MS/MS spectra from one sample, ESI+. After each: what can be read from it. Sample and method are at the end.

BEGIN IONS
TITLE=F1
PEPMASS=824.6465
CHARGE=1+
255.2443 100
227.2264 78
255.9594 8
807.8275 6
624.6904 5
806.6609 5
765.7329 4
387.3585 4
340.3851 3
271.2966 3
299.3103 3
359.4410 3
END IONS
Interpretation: Composition C44H90NO12+; not identified further. This scan alone may not settle the call. Some main peaks are unassigned, so the spectrum may be mixed. Retention 2673 s.

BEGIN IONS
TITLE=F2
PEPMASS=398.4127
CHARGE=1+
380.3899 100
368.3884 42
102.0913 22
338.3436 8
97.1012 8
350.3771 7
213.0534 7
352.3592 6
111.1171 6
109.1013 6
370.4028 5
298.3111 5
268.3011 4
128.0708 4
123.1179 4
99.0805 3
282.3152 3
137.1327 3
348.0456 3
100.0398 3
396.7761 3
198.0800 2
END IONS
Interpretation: By mass alone: 111.1171 C8H15+, 109.1013 C8H13+, 97.1012 C7H13+. Retention 2673 s.

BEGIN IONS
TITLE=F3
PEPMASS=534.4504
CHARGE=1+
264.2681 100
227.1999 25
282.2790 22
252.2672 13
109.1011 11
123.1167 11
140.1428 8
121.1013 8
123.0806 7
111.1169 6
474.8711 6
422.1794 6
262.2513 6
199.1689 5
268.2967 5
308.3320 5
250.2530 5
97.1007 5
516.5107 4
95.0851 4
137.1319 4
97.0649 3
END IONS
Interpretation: Ion formula probably C33H60NO4+. Estimated probability 0.64. Retention 2681 s.
Annotated peaks: 308.3320 C21H42N+; 282.2790 C18H36NO+; 264.2681 C18H34N+; 262.2513 C18H32N+; 252.2672 C17H34N+; 250.2530 C17H32N+; 227.1999 C14H27O2+; 199.1689 C12H23O2+; 140.1428 C9H18N+; 123.1167 C9H15+; 123.0806 C8H11O+; 121.1013 C9H13+; 111.1169 C8H15+; 109.1011 C8H13+; 97.1007 C7H13+

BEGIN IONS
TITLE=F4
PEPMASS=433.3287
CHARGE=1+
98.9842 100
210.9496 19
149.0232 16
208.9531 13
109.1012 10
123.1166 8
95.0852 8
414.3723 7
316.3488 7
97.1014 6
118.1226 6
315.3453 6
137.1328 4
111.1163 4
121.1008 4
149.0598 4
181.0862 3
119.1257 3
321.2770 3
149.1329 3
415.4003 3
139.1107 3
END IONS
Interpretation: Ion formula probably C27H45O4+. This scan alone may not settle the call. Retention 2682 s.

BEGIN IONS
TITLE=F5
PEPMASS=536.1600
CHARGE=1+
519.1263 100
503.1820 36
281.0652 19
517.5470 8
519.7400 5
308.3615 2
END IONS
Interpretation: Reads as siloxane background ion. This scan alone may not settle the call. Estimated probability 0.93. Retention 2687 s.

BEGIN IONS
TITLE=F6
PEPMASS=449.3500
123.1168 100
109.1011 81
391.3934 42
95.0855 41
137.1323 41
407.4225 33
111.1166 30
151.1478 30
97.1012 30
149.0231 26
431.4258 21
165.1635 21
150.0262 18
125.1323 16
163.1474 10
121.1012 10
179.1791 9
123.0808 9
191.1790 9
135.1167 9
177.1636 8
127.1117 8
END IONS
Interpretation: By mass alone: 151.1478 C11H19+, 137.1323 C10H17+, 135.1167 C10H15+, 125.1323 C9H17+, 123.1168 C9H15+, 121.1012 C9H13+, 111.1166 C8H15+, 109.1011 C8H13+, 97.1012 C7H13+, 95.0855 C7H11+. Retention 2693 s.

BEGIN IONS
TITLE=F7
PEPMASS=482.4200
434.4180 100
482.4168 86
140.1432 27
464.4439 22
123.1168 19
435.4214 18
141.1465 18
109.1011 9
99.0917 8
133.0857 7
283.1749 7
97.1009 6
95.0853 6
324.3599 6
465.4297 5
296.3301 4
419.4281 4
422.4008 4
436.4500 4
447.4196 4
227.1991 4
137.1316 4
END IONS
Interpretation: Losses from the precursor: CH4S to 434.4180. By mass alone: 140.1432 C9H18N+, 123.1168 C9H15+, 109.1011 C8H13+, 99.0917 C5H11N2+, 97.1009 C7H13+, 95.0853 C7H11+. Retention 2700 s.

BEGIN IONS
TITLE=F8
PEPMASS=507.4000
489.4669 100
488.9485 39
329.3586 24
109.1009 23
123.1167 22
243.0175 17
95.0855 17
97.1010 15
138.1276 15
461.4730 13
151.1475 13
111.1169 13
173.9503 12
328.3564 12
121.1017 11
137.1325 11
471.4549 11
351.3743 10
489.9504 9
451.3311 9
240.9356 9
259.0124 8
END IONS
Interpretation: By mass alone: 138.1276 C9H16N+, 137.1325 C10H17+, 123.1167 C9H15+, 121.1017 C9H13+, 111.1169 C8H15+, 97.1010 C7H13+, 95.0855 C7H11+. Retention 2707 s.

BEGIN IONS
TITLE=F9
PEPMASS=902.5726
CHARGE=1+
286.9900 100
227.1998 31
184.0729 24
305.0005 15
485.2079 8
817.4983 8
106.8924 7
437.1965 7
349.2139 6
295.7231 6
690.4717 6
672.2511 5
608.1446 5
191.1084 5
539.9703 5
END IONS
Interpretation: Ion formula probably C47H85NO13P+. This scan alone may not settle the call. Estimated probability 0.79. Retention 2719 s.
Annotated peaks: 817.4983 C46H74O10P+ (loss of CH11NO3); 690.4717 C36H69NO9P+; 227.1998 C14H27O2+; 184.0729 C5H15NO4P+

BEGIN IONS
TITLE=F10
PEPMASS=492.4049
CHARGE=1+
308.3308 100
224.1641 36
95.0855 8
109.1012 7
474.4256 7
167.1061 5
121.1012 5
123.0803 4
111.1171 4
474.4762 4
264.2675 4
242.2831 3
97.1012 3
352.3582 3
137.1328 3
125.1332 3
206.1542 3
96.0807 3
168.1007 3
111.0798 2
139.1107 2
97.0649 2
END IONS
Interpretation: Formula candidates: C30H54NO4+ (score 0.53, explains 91%). If right, neutral C30H53NO4, [M+H]+. If C30H54NO4+: fragments: 308.3308 C21H42N+, 224.1641 C13H22NO2+, 167.1061 C10H15O2+, 123.0803 C8H11O+, 121.1012 C9H13+, 111.1171 C8H15+, 109.1012 C8H13+, 95.0855 C7H11+. Retention 2724 s.

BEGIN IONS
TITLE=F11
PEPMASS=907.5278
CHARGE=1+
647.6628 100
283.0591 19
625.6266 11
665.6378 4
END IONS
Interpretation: Composition C47H81NaO13P+; not identified further. This scan alone may not settle the call. Some main peaks are unassigned, so the spectrum may be mixed. Retention 2732 s.

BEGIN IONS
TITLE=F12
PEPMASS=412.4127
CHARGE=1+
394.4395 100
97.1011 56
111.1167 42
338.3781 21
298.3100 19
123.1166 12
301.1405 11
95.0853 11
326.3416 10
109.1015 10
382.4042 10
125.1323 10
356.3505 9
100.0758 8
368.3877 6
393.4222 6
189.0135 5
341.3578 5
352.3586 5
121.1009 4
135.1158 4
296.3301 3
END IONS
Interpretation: Ion formula probably C26H54NO2+. Another ion of the same compound would help confirm this. Estimated probability 0.56. Retention 2750 s.
Annotated peaks: 382.4042 C25H52NO+ (loss of CH2O); 368.3877 C24H50NO+ (loss of C2H4O); 356.3505 C22H46NO2+ (loss of C4H8); 352.3586 C23H46NO+ (loss of C3H8O); 338.3781 C23H48N+ (loss of C3H6O2); 326.3416 C21H44NO+ (loss of C5H10O); 298.3100 C19H40NO+; 135.1158 C10H15+; 125.1323 C9H17+; 123.1166 C9H15+; 121.1009 C9H13+; 111.1167 C8H15+; 109.1015 C8H13+; 97.1011 C7H13+; 95.0853 C7H11+

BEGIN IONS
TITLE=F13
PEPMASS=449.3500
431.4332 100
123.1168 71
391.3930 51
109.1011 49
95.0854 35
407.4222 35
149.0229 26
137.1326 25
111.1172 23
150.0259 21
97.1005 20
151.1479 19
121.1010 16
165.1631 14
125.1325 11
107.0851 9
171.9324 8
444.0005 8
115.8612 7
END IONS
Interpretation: By mass alone: 151.1479 C11H19+, 137.1326 C10H17+, 125.1325 C9H17+, 123.1168 C9H15+, 121.1010 C9H13+, 111.1172 C8H15+, 109.1011 C8H13+, 97.1005 C7H13+, 95.0854 C7H11+. Retention 2752 s.

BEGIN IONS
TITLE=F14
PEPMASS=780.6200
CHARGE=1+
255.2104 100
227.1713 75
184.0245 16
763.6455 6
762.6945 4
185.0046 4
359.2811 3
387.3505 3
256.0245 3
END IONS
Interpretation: Likely formula C42H82O11 ([M+NH4]+, ion C42H86NO11+). This scan alone may not settle the call. Estimated probability 0.90. Retention 2756 s.
Annotated peaks: 255.2104 C19H27+; 184.0245 C7H6NO5+
Structure candidates for C42H82O11 [M+NH4]+, most likely first: 17% CCCCCCCCCCCCCC(=O)OCCOCCOCCOCCOCCOCCOCCOCCOC(=O)CCCCCCCCCCC (in silico); 83% none of these

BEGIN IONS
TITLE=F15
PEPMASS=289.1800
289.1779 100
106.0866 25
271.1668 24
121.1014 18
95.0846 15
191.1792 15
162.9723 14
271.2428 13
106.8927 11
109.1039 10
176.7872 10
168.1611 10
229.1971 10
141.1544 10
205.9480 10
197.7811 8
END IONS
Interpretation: Ion formula probably C18H25O3+. Retention 2758 s.

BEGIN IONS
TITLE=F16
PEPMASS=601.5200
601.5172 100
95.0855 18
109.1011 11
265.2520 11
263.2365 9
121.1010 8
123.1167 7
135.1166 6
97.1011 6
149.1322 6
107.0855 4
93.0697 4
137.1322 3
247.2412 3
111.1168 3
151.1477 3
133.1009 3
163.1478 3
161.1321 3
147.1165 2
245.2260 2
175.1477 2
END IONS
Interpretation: Likely formula C39H70O5 ([M+H-H2O]+, ion C39H69O4+). Estimated probability 0.84. Retention 2767 s.
Annotated peaks: 601.5172 C39H69O4+ precursor; 265.2520 C18H33O+; 263.2365 C18H31O+; 247.2412 C18H31+; 245.2260 C18H29+; 175.1477 C13H19+; 163.1478 C12H19+; 161.1321 C12H17+; 151.1477 C11H19+; 149.1322 C11H17+; 147.1165 C11H15+; 137.1322 C10H17+; 135.1166 C10H15+; 133.1009 C10H13+; 123.1167 C9H15+; 121.1010 C9H13+; 111.1168 C8H15+; 109.1011 C8H13+; 107.0855 C8H11+; 97.1011 C7H13+; 95.0855 C7H11+; 93.0697 C7H9+

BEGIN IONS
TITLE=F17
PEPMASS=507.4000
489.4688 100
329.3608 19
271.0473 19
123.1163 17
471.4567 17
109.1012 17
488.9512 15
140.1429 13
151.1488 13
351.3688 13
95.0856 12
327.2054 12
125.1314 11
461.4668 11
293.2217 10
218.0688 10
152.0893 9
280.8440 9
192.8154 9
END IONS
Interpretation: By mass alone: 151.1488 C11H19+, 140.1429 C9H18N+, 125.1314 C9H17+, 109.1012 C8H13+, 95.0856 C7H11+. Retention 2769 s.

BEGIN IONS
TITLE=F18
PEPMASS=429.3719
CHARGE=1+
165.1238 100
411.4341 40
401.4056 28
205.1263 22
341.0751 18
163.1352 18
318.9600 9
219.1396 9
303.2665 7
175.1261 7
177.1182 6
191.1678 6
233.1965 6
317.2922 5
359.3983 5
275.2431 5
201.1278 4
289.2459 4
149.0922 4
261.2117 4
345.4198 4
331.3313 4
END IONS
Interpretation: Composition C29H49O2+; not identified further. This scan alone may not settle the call. Some main peaks are unassigned, so the spectrum may be mixed. Retention 2772 s.

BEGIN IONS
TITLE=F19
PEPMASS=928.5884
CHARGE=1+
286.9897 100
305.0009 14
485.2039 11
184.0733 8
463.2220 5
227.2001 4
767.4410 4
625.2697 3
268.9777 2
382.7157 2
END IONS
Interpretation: A weak lead: PI 40:6, C49H83O13P, [M+NH4]+. This scan alone may not settle the call. Estimated probability 0.64. Retention 2783 s.
Annotated peaks: 184.0733 C5H15NO4P+

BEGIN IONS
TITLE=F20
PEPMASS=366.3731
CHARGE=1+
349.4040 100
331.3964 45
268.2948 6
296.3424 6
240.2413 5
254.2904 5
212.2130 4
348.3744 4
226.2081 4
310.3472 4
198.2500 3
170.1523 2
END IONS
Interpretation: Composition C24H48NO+; not identified further. This scan alone may not settle the call. Some main peaks are unassigned, so the spectrum may be mixed. Retention 2789 s.

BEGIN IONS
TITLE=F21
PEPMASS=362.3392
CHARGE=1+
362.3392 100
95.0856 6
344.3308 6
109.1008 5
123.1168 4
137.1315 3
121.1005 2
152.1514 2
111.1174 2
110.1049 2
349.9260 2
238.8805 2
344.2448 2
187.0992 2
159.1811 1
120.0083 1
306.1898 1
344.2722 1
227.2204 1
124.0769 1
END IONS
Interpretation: Ion formula probably C24H44NO+. Estimated probability 0.70. Retention 2790 s.
Annotated peaks: 362.3392 C24H44NO+ precursor; 344.3308 C24H42N+ (loss of H2O); 137.1315 C10H17+; 124.0769 C7H10NO+; 123.1168 C9H15+; 121.1005 C9H13+; 111.1174 C8H15+; 109.1008 C8H13+; 95.0856 C7H11+

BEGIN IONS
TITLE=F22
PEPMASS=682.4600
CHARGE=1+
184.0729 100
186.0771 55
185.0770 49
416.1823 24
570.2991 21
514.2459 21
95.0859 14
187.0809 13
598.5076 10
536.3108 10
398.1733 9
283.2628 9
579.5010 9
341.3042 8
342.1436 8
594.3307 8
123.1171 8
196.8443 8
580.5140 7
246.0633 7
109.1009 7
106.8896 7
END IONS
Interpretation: By mass alone: 123.1171 C9H15+, 109.1009 C8H13+, 95.0859 C7H11+. Retention 2804 s.

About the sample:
Sample origin: Homo sapiens
MS platform: LTQ Orbitrap Velos
Time: 24 h
Material: primary lung fibroblasts
Treatment: mock infection (control)
Method: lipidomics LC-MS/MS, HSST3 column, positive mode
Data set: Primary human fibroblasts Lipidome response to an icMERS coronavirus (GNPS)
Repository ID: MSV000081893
